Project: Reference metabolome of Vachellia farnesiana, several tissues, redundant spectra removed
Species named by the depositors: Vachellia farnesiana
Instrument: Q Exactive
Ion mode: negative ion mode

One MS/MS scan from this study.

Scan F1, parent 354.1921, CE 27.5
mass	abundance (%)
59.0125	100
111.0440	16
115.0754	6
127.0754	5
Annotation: Ion C18H28NO6-, likely [M-H]- of C18H29NO6; structure open.
